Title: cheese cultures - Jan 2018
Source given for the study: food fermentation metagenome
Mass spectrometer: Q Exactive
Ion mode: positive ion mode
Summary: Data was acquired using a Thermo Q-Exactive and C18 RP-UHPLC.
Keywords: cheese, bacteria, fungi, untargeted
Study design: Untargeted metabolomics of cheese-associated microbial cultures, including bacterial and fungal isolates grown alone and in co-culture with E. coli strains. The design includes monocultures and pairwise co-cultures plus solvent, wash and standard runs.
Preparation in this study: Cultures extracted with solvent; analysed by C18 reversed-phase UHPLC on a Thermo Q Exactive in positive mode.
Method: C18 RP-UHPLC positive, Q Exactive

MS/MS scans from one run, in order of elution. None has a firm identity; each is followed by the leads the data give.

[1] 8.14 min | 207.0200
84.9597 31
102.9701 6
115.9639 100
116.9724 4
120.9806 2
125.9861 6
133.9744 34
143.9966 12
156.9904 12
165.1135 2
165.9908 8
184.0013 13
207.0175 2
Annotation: Likely inorganic or metal-containing ion.

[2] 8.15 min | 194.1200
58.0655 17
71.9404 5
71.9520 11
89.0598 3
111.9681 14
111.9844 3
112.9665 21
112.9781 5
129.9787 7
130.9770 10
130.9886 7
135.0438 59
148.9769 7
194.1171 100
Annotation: Ion C11H16NO2+, likely [M+H]+ of C11H15NO2; structure open.

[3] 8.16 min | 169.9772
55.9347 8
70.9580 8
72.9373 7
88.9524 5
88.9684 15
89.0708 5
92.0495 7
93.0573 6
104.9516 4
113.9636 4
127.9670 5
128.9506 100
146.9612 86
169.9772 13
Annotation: Likely inorganic or metal-containing ion.

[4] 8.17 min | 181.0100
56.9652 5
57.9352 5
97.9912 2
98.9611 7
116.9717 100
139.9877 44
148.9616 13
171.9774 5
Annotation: Likely inorganic or metal-containing ion.

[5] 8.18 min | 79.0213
52.0186 2
53.0027 2
61.0110 25 C2H5S+
62.0188 6
62.9903 3 CH3OS+
63.9980 72
79.0213 100 C2H7OS+ (precursor)
Annotation: Likely Dimethyl sulfoxide, C[S+](C)[O-] (C2H6OS, [M+H]+). A better scan would help confirm this.
Candidates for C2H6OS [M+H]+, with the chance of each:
- Dimethyl sulfoxide, C[S+](C)[O-], p=0.84
- none of these, p=0.16

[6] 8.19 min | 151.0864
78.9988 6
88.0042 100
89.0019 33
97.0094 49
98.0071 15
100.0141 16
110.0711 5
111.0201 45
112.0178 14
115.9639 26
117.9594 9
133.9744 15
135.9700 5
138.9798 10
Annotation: Best ion formula, uncertain: C8H11N2O+. The call may need more than this one scan. Much of the strong signal is not assigned to this ion.

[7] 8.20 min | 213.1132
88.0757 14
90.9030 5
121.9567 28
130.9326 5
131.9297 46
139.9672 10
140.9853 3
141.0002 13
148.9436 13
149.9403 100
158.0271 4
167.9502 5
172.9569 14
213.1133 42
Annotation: Likely inorganic or metal-containing ion.

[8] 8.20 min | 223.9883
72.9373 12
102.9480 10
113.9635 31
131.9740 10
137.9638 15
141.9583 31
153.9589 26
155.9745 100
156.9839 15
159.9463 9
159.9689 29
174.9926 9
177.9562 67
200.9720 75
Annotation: Likely inorganic or metal-containing ion.

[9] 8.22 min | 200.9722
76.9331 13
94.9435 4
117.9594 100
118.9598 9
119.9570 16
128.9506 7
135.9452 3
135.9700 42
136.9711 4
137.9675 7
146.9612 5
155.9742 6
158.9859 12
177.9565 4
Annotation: Likely inorganic or metal-containing ion.

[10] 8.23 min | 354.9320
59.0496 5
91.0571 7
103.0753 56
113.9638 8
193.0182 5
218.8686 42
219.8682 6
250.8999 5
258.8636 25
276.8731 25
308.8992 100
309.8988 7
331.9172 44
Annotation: Likely inorganic or metal-containing ion.

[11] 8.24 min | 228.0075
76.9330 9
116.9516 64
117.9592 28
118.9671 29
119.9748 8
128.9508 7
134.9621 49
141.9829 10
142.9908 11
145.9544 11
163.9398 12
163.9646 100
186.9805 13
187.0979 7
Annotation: Likely inorganic or metal-containing ion.

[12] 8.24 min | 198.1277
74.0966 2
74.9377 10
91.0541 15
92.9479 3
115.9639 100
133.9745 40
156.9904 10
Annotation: Composition C14H16N+; not identified further. Much of the strong signal is not assigned to this ion.

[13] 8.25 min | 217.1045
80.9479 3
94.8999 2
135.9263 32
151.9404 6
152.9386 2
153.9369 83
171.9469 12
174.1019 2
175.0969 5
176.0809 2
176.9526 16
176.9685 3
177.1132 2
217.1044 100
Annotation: Likely inorganic or metal-containing ion.

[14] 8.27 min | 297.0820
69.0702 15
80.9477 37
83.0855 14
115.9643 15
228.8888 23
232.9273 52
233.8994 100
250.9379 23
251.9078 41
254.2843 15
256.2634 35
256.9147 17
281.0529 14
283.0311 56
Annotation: Likely metal adduct ion. A better scan would help confirm this.

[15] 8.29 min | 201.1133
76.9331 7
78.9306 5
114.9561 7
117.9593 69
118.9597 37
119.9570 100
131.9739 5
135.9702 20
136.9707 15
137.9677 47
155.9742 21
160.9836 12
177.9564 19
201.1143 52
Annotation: Likely inorganic or metal-containing ion.

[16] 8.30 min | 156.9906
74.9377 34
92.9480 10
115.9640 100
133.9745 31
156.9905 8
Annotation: Likely inorganic or metal-containing ion.

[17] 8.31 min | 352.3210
57.0703 11 C4H9+
67.0545 41 C5H7+
69.0703 11 C5H9+
81.0699 100 C6H9+
83.0855 34 C6H11+
95.0853 86 C7H11+
97.1011 30 C7H13+
109.1010 67 C8H13+
123.1166 32 C9H15+
137.1322 25 C10H17+
306.9055 10
317.2838 13 C22H37O+
335.2937 75 C22H39O2+
352.3204 12 C22H42NO2+ (precursor)
Annotation: A weak lead: FA 22:3, C22H38O2, [M+NH4]+.

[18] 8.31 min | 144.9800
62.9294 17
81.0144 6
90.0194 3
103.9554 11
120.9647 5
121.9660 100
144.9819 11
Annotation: Likely inorganic or metal-containing ion. A better scan would help confirm this.

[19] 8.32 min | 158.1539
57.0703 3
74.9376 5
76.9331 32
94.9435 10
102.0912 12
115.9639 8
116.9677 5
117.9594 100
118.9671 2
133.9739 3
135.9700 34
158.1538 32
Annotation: Best ion formula, uncertain: C9H20NO+. Much of the strong signal is not assigned to this ion.

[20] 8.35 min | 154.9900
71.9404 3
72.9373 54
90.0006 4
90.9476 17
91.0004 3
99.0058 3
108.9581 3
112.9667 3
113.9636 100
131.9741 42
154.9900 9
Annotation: Likely inorganic or metal-containing ion.

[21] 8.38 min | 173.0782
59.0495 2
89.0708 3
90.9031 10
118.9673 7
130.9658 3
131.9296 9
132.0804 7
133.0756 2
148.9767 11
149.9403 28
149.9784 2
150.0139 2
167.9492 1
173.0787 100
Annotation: Likely inorganic or metal-containing ion.

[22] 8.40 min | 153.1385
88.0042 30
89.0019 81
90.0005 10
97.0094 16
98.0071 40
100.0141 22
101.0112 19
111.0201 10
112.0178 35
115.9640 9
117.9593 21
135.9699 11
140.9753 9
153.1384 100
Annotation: Best ion formula, uncertain: C9H17N2+. This ion alone may not settle the call. Much of the strong signal is not assigned to this ion.

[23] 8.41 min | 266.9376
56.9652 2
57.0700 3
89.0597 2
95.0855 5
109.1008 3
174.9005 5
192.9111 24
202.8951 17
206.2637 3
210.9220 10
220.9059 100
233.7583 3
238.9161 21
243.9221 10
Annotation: Likely inorganic or metal-containing ion.

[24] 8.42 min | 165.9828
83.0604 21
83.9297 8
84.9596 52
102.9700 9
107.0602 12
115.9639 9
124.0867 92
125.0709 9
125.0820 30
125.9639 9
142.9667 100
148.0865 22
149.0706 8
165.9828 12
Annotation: Likely inorganic or metal-containing ion. A better scan would help confirm this.

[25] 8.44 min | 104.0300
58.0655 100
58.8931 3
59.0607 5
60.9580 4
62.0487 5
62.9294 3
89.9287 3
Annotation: No confident match or formula.

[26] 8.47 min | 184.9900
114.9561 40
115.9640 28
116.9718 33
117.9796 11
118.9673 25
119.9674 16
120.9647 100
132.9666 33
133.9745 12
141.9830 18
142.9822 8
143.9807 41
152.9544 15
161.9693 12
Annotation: Likely inorganic or metal-containing ion.

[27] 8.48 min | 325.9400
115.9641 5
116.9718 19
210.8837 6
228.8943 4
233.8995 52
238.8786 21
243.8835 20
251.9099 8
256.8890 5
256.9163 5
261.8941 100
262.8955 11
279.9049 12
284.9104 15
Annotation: Likely inorganic or metal-containing ion.

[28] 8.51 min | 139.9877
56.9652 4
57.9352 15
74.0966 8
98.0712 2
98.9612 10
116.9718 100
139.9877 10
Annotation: Likely inorganic or metal-containing ion. A better scan would help confirm this.

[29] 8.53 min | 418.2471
73.8883 4
78.9025 4
80.0065 4
127.1698 5
217.0039 5
335.7250 5
403.2238 97 C25H29N3O2+•
404.2269 7
418.2474 100 C26H32N3O2+ (precursor)
Annotation: Best ion formula, uncertain: C26H32N3O2+. A better scan would help confirm this.
